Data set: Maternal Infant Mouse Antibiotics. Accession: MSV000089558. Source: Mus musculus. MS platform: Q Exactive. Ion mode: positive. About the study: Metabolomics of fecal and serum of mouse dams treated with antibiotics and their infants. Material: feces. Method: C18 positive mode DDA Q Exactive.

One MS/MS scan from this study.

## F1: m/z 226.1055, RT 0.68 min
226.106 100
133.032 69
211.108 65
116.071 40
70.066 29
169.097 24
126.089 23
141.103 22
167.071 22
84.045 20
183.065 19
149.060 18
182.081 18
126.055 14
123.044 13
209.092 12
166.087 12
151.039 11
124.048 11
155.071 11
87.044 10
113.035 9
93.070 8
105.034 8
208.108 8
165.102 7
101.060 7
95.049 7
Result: Ion formula probably C9H17NNaO4+. This ion alone may not settle the call.
